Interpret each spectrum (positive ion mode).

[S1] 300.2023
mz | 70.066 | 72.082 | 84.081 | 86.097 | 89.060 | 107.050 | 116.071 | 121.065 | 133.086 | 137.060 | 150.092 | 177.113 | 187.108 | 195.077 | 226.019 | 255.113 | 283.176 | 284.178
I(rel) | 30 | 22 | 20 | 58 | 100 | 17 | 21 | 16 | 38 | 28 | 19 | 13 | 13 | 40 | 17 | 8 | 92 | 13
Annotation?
Best ion formula, uncertain: C12H30NO7+. Estimated probability 0.87. Eluted at 385 s.
Assigned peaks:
89.060 C4H9O2+
107.050 C7H7O+
121.065 C8H9O+
133.086 C6H13O3+
137.060 C8H9O2+
150.092 C9H12NO+
283.176 C12H27O7+ (loss of NH3)

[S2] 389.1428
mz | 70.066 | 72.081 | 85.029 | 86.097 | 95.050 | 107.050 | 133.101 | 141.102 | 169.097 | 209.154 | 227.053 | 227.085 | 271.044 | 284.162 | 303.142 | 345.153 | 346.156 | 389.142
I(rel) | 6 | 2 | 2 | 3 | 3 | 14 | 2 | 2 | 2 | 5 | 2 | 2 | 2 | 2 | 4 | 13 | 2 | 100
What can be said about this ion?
Low-mass fragments fit 107.050 C7H7O+, 95.050 C6H7O+, 86.097 C5H12N+, 85.029 C4H5O2+, 72.081 C4H10N+. Commonly read as 86.097 (leucine or isoleucine immonium), though other structures fit. Eluted at 387 s.

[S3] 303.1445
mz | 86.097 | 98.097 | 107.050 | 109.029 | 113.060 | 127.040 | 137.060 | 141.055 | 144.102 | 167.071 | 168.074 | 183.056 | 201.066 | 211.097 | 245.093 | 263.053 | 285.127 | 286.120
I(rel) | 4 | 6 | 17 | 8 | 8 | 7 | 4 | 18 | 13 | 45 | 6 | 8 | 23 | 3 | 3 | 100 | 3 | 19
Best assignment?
Losses from the precursor: NH3 to 286.120. Low-mass fragments fit 144.102 C7H14NO2+, 141.055 C7H9O3+, 127.040 C6H7O3+, 113.060 C6H9O2+, 109.029 C6H5O2+, 107.050 C7H7O+, 98.097 C6H12N+. Eluted at 386 s.

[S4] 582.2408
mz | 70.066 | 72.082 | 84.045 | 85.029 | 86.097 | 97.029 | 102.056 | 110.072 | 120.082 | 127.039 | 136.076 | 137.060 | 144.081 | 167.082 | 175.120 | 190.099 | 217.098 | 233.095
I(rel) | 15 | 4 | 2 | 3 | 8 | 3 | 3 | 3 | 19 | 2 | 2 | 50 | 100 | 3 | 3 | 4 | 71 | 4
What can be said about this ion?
Low-mass fragments fit 144.081 C10H10N+, 120.082 C8H10N+, 86.097 C5H12N+. Commonly read as 120.082 (phenylalanine immonium), though other structures fit. Eluted at 385 s.

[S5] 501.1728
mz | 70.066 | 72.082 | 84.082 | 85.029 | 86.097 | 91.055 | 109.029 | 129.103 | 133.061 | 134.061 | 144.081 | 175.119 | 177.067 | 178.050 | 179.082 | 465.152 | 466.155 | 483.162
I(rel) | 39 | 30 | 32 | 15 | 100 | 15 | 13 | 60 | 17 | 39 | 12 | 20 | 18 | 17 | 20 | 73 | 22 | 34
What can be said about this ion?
Formula candidates: C21H29N2O12+, score 0.88. If right, neutral C21H28N2O12, [M+H]+. Assuming C21H29N2O12+: main product ions: 483.162 C21H27N2O11+, 465.152 C21H25N2O10+, 179.082 C9H11N2O2+, 178.050 C9H8NO3+, 177.067 C9H9N2O2+, 144.081 C10H10N+, 134.061 C8H8NO+, 133.061 C4H9N2O3+, 129.103 C6H13N2O+, 109.029 C6H5O2+, 91.055 C7H7+, 86.097 C5H12N+, 85.029 C4H5O2+, 84.082 C5H10N+, 72.082 C4H10N+, 70.066 C4H8N+. Losses from the precursor: 2 H2O to 465.152, C12H20O10 to 177.067. Eluted at 387 s.

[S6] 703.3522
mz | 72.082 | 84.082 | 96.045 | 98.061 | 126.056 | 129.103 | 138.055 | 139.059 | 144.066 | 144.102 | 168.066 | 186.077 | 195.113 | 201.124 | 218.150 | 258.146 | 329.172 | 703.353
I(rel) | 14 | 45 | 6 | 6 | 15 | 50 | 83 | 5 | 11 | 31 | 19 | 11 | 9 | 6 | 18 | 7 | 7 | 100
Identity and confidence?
Best ion formula, uncertain: C30H51N6O13+. Estimated probability 0.65. Eluted at 389 s.
Assigned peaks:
72.082 C4H10N+
84.082 C5H10N+
96.045 C5H6NO+
98.061 C5H8NO+
126.056 C6H8NO2+
129.103 C6H13N2O+
138.055 C7H8NO2+
144.066 C6H10NO3+
144.102 C7H14NO2+
168.066 C8H10NO3+
186.077 C8H12NO4+
195.113 C10H15N2O2+
201.124 C9H17N2O3+
218.150 C9H20N3O3+
258.146 C11H20N3O4+
329.172 C15H25N2O6+
703.353 C30H51N6O13+ (precursor)

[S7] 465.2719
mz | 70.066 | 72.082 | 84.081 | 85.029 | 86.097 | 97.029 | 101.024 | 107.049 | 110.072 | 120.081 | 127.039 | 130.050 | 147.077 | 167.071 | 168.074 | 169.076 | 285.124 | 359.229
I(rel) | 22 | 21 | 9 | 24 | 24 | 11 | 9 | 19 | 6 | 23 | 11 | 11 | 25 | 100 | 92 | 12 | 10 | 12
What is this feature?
Low-mass fragments fit 147.077 C5H11N2O3+, 130.050 C5H8NO3+, 127.039 C6H7O3+, 120.081 C8H10N+, 110.072 C5H8N3+, 107.049 C7H7O+, 101.024 C4H5O3+, 97.029 C5H5O2+, 86.097 C5H12N+, 85.029 C4H5O2+, 84.081 C5H10N+, 72.082 C4H10N+. Commonly read as 120.081 (phenylalanine immonium), 86.097 (leucine or isoleucine immonium), though other structures fit. Eluted at 385 s.

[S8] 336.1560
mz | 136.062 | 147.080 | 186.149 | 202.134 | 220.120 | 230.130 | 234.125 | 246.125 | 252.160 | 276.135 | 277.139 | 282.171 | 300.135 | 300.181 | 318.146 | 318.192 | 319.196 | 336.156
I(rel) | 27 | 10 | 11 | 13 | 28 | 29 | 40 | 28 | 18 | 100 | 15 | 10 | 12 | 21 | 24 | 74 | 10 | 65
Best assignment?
Losses from the precursor: H2O to 318.146, HCl to 300.181, 2 H2O to 300.135, C2H4O2 to 276.135. Low-mass fragments fit 136.062 C5H6N5+. Commonly read as 136.062 (protonated adenine), though other structures fit. Eluted at 389 s.

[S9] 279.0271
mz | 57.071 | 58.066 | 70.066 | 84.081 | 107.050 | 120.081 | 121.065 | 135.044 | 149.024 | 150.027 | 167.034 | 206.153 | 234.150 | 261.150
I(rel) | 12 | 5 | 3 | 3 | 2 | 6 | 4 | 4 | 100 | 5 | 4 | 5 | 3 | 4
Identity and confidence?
C11H12KO6+; most likely C11H12O6 as [M+K]+. No structure assigned. Estimated probability 0.86. Eluted at 386 s.
Assigned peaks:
57.071 C4H9+
149.024 C8H5O3+
Ranked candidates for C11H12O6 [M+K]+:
2-(1,3-dihydroxypropan-2-yloxycarbonyl)benzoic acid, O=C(O)c1ccccc1C(=O)OC(CO)CO: 0.14
2-(2,3-dihydroxypropoxycarbonyl)benzoic acid, O=C(O)c1ccccc1C(=O)OCC(O)CO: 0.05
4-(2,3-dihydroxypropoxycarbonyl)benzoic acid, O=C(O)c1ccc(C(=O)OCC(O)CO)cc1: 0.04
not listed: 0.77

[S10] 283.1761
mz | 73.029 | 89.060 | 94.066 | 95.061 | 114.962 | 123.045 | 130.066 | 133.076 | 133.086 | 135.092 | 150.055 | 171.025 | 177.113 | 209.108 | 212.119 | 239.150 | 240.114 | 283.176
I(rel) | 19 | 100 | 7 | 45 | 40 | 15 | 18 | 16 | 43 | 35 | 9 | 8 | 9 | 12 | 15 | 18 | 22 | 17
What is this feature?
[M+H]+ of C12H26O7; a weak lead is Hexaethylene glycol, OCCOCCOCCOCCOCCOCCO or something close to it. Eluted at 386 s.

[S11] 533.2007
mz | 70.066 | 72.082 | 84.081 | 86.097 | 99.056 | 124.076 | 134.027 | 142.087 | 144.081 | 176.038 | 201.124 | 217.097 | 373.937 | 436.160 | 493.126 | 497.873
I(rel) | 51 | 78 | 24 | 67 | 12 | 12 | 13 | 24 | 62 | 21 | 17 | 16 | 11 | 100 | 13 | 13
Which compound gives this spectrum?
Low-mass fragments fit 144.081 C10H10N+, 142.087 C7H12NO2+, 124.076 C7H10NO+, 99.056 C4H7N2O+, 86.097 C5H12N+, 84.081 C5H10N+, 70.066 C4H8N+. Commonly read as 86.097 (leucine or isoleucine immonium), 84.081 (lysine or pipecolate immonium), 70.066 (proline immonium), though other structures fit. Eluted at 389 s.

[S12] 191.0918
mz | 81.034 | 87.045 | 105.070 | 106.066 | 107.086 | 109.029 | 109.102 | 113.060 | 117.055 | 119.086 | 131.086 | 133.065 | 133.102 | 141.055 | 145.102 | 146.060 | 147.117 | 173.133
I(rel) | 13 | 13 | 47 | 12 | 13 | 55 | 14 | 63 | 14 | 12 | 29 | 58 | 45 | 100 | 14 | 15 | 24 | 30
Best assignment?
C8H15O5+; most likely C8H14O5 as [M+H]+. No structure assigned. Eluted at 386 s.

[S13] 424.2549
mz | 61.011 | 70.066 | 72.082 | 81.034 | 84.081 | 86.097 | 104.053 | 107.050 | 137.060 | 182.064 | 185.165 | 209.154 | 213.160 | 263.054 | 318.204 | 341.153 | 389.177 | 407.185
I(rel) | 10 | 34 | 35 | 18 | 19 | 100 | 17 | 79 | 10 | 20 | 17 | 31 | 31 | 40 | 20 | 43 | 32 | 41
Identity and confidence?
Low-mass fragments fit 107.050 C7H7O+, 86.097 C5H12N+, 84.081 C5H10N+, 81.034 C5H5O+, 72.082 C4H10N+, 70.066 C4H8N+. Commonly read as 86.097 (leucine or isoleucine immonium), 84.081 (lysine or pipecolate immonium), 70.066 (proline immonium), though other structures fit. Eluted at 388 s.

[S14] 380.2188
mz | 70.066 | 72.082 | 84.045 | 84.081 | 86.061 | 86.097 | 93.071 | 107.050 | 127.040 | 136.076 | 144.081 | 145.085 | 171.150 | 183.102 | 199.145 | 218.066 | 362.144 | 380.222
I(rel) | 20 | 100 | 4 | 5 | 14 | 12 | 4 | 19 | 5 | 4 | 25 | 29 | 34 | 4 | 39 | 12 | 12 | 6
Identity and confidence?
Best ion formula, uncertain: C19H30N3O5+. The call may need more than this one scan. Estimated probability 0.63. Eluted at 387 s.
Assigned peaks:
70.066 C4H8N+
72.082 C4H10N+
84.045 C4H6NO+
84.081 C5H10N+
86.061 C4H8NO+
86.097 C5H12N+
93.071 C7H9+
107.050 C7H7O+
127.040 C6H7O3+
144.081 C10H10N+
171.150 C9H19N2O+
183.102 C10H15O3+
199.145 C10H19N2O2+
380.222 C19H30N3O5+ (precursor)
Ranked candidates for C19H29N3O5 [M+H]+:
Val-Val-Tyr, CC(C)C(N)C(=O)NC(C(=O)NC(Cc1ccc(O)cc1)C(=O)O)C(C)C: 0.30
not listed: 0.70

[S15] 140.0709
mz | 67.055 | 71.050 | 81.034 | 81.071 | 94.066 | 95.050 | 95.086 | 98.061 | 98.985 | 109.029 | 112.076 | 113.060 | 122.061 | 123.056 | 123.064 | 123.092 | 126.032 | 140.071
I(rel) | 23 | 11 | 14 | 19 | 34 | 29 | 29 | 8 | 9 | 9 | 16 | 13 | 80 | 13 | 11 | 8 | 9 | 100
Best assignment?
Composition C7H10NO2+; not identified further. This scan alone may not settle the call. Estimated probability 0.97. Eluted at 390 s.
Assigned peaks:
67.055 C5H7+ (loss of C2H3NO2)
71.050 C4H7O+ (loss of C3H3NO)
81.034 C5H5O+ (loss of C2H5NO)
81.071 C6H9+ (loss of CHNO2)
94.066 C6H8N+ (loss of CH2O2)
95.050 C6H7O+ (loss of CH3NO)
98.061 C5H8NO+ (loss of C2H2O)
109.029 C6H5O2+ (loss of CH5N)
112.076 C6H10NO+ (loss of CO)
113.060 C6H9O2+ (loss of HCN)
122.061 C7H8NO+ (loss of H2O)
140.071 C7H10NO2+ (precursor)

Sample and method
Source: Cyrtopodium glutiniferum
Instrument: Q Exactive Plus
Preparation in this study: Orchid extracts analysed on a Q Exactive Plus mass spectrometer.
Study design: Extracts of the orchid Cyrtopodium glutiniferum from the Brazilian Atlantic Forest were profiled by LC-MS for bioprospecting of potentially therapeutic compounds. Runs come from two sample groups, each with three samples injected in triplicate.
Project: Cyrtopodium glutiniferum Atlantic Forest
